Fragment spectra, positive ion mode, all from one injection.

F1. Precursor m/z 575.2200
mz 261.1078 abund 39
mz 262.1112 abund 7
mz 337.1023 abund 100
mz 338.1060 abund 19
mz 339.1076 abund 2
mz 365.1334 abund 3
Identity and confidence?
Best ion formula, uncertain: C31H36NaO9+. Observed at 4.6 min.
Assigned peaks: 337.1023 = C18H18NaO5+; 261.1078 = C13H18NaO4+

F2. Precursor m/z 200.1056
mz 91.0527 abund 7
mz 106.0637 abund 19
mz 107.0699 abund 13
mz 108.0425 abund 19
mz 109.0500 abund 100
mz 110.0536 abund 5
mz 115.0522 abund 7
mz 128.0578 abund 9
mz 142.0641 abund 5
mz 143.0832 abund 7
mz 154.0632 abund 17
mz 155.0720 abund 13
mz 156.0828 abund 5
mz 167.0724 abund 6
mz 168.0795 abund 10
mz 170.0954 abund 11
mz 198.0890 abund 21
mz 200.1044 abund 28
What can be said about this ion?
The ion is C13H14NO+. A better scan would help confirm this. Some main peaks are unassigned, so the spectrum may be mixed. Observed at 5.1 min.

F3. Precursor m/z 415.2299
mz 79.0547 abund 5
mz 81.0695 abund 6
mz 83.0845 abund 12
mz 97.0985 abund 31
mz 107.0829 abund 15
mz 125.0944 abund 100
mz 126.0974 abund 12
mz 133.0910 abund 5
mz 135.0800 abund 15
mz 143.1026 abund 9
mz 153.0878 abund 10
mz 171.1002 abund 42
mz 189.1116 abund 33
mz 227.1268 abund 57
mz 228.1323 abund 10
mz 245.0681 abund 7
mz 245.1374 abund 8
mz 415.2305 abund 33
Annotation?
The ion is C21H35O8+. Observed at 4.9 min.

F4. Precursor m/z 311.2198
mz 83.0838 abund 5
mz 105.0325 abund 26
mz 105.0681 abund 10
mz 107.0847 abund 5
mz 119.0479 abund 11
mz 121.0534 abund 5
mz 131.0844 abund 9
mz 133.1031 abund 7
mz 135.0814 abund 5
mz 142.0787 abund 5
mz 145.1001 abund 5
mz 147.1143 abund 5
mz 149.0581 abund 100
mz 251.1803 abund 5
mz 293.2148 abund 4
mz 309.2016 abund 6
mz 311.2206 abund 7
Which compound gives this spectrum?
C18H31O4+; most likely C18H30O4 as [M+H]+. No structure assigned. Observed at 5.5 min.
Assigned peaks: 311.2206 = C18H31O4+ (precursor); 293.2148 = C18H29O3+ (H2O lost); 149.0581 = C9H9O2+ (C9H22O2 lost); 145.1001 = C11H13+ (C7H18O4 lost); 135.0814 = C9H11O+ (C9H20O3 lost); 133.1031 = C10H13+ (C8H18O4 lost); 131.0844 = C10H11+ (C8H20O4 lost); 119.0479 = C8H7O+ (C10H24O3 lost); 107.0847 = C8H11+; 105.0325 = C7H5O+; 83.0838 = C6H11+

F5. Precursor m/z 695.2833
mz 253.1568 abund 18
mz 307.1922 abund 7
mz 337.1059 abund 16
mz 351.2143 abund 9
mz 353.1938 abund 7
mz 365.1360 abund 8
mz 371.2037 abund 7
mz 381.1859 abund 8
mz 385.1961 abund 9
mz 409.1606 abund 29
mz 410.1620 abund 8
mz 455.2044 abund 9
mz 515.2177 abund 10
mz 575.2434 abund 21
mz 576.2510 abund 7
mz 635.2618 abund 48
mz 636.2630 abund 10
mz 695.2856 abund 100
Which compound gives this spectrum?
Best ion formula, uncertain: C32H48NaO15+. Observed at 5.5 min.
Assigned peaks: 695.2856 = C32H48NaO15+ (precursor); 635.2618 = C30H44NaO13+ (C2H4O2 lost); 515.2177 = C24H35O12+ (C8H13NaO3 lost); 455.2044 = C24H32NaO7+; 385.1961 = C21H30NaO5+

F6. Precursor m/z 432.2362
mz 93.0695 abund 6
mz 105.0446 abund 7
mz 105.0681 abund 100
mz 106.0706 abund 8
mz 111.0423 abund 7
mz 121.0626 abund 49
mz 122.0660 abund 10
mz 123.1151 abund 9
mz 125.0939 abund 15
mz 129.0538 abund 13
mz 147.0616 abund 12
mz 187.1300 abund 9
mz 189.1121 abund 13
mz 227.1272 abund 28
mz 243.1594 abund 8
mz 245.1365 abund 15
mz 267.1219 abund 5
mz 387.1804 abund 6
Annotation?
The ion is C24H34NO6+. A better scan would help confirm this. Some main peaks are unassigned, so the spectrum may be mixed. Observed at 5.3 min.

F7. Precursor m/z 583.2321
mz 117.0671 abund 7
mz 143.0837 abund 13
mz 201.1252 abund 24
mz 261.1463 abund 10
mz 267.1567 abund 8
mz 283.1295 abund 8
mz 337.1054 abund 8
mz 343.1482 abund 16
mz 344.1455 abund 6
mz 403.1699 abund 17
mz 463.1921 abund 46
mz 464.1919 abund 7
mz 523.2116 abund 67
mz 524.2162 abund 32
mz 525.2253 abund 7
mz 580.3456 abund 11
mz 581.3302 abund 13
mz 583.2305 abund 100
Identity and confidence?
C26H40NaO13+; most likely C26H40O13 as [M+Na]+. No structure assigned. Observed at 5.1 min.
Assigned peaks: 583.2305 = C26H40NaO13+ (precursor); 523.2116 = C24H36NaO11+ (C2H4O2 lost); 403.1699 = C20H28NaO7+ (C6H12O6 lost); 343.1482 = C18H24NaO5+; 283.1295 = C16H20NaO3+; 201.1252 = C12H18NaO+

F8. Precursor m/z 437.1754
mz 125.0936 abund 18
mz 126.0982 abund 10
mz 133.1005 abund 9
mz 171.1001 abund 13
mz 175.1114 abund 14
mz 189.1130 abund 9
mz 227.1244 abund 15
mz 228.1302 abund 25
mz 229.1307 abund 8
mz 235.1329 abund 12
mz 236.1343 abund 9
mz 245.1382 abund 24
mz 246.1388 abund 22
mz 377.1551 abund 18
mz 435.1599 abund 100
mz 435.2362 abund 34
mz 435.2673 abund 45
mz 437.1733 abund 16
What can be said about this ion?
C20H30NaO9+; most likely C20H30O9 as [M+Na]+. No structure assigned. Observed at 4.8 min.

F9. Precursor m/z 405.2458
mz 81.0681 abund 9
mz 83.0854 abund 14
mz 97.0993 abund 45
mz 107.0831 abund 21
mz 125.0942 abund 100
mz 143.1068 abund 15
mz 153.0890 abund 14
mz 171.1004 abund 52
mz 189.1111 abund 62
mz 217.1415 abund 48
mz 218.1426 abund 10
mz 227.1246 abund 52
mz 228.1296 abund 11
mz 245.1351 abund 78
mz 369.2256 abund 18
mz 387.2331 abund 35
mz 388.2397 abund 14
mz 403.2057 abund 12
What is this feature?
The ion is C20H37O8+. A better scan would help confirm this. Some main peaks are unassigned, so the spectrum may be mixed. Observed at 4.7 min.

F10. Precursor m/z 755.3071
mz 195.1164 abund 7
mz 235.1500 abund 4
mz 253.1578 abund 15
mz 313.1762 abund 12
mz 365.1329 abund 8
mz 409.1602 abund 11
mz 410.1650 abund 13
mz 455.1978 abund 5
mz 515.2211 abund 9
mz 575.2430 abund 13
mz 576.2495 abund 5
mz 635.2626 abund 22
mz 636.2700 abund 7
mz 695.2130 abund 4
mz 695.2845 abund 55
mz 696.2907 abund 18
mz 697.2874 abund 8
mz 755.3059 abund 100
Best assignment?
Best ion formula, uncertain: C34H52NaO17+. Observed at 5.5 min.
Assigned peaks: 755.3059 = C34H52NaO17+ (precursor); 695.2845 = C32H48NaO15+ (C2H4O2 lost); 575.2430 = C28H40NaO11+ (C6H12O6 lost); 515.2211 = C26H36NaO9+; 313.1762 = C18H26NaO3+; 235.1500 = C18H19+

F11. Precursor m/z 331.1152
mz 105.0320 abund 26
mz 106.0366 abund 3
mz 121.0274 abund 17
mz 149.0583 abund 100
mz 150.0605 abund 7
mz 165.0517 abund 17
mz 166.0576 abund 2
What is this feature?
C18H19O6+; most likely C18H18O6 as [M+H]+. No structure assigned. Likely class: Benzene and substituted derivatives. Observed at 5.2 min.
Ranked candidates for C18H18O6 [M+H]+: O=C(OCCOCCOC(=O)c1ccc(O)cc1)c1ccccc1 (in silico), p=16%; O=C(OCCOCCOC(=O)c1ccccc1O)c1ccccc1 (in silico), p=3%; not listed, p=81%
Assigned peaks: 149.0583 = C9H9O2+ (C9H10O4 lost); 121.0274 = C7H5O2+; 105.0320 = C7H5O+

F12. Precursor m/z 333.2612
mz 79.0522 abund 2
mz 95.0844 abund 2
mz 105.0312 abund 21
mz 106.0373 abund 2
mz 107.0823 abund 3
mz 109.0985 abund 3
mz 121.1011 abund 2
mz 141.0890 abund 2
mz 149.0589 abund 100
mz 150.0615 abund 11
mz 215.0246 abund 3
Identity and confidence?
The ion is C18H37O5+. A better scan would help confirm this. Observed at 5.5 min.

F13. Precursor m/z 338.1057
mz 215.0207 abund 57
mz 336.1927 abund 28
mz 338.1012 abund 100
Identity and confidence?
Best ion formula, uncertain: C18H18NaO5+. What was isolated is the M+1 isotope of that ion. Observed at 4.8 min.

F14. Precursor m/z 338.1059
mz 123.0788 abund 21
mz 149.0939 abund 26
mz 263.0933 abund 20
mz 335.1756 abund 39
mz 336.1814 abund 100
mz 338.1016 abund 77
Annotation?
Best ion formula, uncertain: C18H18NaO5+. What was isolated is the M+1 isotope of that ion. Observed at 4.3 min.

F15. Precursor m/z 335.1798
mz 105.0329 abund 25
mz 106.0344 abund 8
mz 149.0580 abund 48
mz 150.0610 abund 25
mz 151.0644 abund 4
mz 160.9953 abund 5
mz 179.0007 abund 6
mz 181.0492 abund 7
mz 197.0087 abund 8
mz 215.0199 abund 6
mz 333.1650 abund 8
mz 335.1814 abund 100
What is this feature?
Best ion formula, uncertain: C17H28NaO5+. Another ion of the same compound would help confirm this. Observed at 3.9 min.
Assigned peaks: 335.1814 = C17H28NaO5+ (precursor); 149.0580 = C7H10NaO2+ (C10H18O3 lost)

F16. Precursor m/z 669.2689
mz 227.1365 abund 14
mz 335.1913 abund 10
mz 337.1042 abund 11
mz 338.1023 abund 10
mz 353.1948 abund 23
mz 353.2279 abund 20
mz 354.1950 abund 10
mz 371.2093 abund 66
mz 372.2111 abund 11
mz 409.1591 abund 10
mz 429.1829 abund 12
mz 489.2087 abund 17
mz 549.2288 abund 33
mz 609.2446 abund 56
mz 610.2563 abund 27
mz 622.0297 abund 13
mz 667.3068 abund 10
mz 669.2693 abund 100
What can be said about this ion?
C30H46NaO15+; most likely C30H46O15 as [M+Na]+. No structure assigned. A better scan would help confirm this. Observed at 5.4 min.
Assigned peaks: 669.2693 = C30H46NaO15+ (precursor); 489.2087 = C24H34NaO9+ (C6H12O6 lost); 409.1591 = C13H29O14+; 371.2093 = C19H31O7+

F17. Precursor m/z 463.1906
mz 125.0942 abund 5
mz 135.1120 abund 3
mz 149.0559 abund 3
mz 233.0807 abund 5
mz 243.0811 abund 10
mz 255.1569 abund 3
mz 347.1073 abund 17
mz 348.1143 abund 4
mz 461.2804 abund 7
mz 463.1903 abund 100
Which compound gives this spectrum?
C22H32NaO9+; most likely C22H32O9 as [M+Na]+. No structure assigned. A better scan would help confirm this. Observed at 5.4 min.
Assigned peaks: 463.1903 = C22H32NaO9+ (precursor); 347.1073 = C16H20NaO7+ (C6H12O2 lost); 149.0559 = C7H10NaO2+; 125.0942 = C6H14NaO+

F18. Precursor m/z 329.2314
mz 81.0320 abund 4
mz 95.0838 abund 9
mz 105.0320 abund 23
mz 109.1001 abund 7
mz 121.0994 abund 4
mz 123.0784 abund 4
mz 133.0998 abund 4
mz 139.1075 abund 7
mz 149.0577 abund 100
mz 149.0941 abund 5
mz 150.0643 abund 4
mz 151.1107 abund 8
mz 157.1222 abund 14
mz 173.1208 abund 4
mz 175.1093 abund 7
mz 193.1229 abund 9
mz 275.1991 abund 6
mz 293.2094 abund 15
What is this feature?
The ion is C18H33O5+. A better scan would help confirm this. Some main peaks are unassigned, so the spectrum may be mixed. Observed at 5.0 min.

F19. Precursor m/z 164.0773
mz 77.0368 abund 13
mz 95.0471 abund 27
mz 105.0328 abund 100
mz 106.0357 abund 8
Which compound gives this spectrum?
The ion is C10H11O2+. What was isolated is the M+1 isotope of that ion. Observed at 4.5 min.

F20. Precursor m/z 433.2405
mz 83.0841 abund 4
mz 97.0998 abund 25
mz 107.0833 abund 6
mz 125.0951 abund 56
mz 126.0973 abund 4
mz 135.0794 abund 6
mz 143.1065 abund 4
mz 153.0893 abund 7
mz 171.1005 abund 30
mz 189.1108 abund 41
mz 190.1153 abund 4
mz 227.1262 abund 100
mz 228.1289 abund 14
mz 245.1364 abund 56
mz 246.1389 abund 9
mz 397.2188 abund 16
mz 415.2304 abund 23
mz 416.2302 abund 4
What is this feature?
Best ion formula, uncertain: C21H37O9+. Observed at 4.9 min.
Assigned peaks: 415.2304 = C21H35O8+ (H2O lost); 397.2188 = C21H33O7+ (2 H2O lost); 245.1364 = C12H21O5+ (C9H16O4 lost); 227.1262 = C12H19O4+; 189.1108 = C9H17O4+; 171.1005 = C9H15O3+; 143.1065 = C8H15O2+; 135.0794 = C9H11O+; 125.0951 = C8H13O+; 97.0998 = C7H13+

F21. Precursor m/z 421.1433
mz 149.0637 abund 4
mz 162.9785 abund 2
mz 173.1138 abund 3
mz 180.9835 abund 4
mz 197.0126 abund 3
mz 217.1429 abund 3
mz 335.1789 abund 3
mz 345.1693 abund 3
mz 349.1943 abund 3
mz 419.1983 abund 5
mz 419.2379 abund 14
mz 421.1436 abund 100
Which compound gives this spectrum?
Best ion formula, uncertain: C19H26NaO9+. A better scan would help confirm this. Observed at 4.5 min.

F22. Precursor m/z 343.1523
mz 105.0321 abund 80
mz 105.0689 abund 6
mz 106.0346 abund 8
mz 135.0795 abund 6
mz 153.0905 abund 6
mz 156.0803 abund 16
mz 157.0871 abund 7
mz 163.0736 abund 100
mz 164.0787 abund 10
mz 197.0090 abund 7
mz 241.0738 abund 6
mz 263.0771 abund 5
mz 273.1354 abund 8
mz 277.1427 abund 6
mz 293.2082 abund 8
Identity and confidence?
The ion is C20H23O5+. A better scan would help confirm this. Some main peaks are unassigned, so the spectrum may be mixed. Observed at 4.9 min.

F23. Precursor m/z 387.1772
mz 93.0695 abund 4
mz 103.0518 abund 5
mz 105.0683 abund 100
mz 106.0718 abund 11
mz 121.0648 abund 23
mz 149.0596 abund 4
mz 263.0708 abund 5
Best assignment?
[M+H]+ of C22H26O6; best candidate, uncertain: Cc1ccc(C2OC3COC(c4ccc(C)cc4)OC3C(C(O)CO)O2)cc1. Observed at 5.3 min.
Ranked candidates for C22H26O6 [M+H]+: Cc1ccc(C2OC3COC(c4ccc(C)cc4)OC3C(C(O)CO)O2)cc1, p=64%; Cc1ccccc1C1OC2COC(c3ccccc3C)OC2C(C(O)CO)O1, p=3%; not listed, p=33%
Assigned peaks: 149.0596 = C9H9O2+; 121.0648 = C8H9O+; 105.0683 = C8H9+; 93.0695 = C7H9+

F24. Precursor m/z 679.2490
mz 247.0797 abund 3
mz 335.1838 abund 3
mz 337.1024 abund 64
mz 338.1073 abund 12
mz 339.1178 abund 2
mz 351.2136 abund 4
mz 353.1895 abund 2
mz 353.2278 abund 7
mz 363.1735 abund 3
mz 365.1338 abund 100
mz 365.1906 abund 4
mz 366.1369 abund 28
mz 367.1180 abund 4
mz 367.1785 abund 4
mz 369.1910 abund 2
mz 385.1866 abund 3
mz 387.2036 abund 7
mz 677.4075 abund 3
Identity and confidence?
Ranked ion formulas (unconfirmed): C29H43O18+, score 0.21. Observed at 5.0 min.

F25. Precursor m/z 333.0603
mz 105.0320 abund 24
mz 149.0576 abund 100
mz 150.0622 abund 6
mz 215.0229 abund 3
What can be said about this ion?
[M+Na]+ of C12H14N4O4S; best candidate, uncertain: Sulfadimethoxine, COc1cc(NS(=O)(=O)c2ccc(N)cc2)nc(OC)n1. Another ion of the same compound would help confirm this. Observed at 3.9 min.

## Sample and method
Sample origin: Homo sapiens
Mass spectrometer: maXis
Preparation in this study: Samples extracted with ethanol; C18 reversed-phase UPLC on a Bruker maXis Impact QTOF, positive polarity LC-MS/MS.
Material: skin swab
Method: C18 RP-UPLC maXis Impact positive mode
Clinical group: healthy late preterm infant
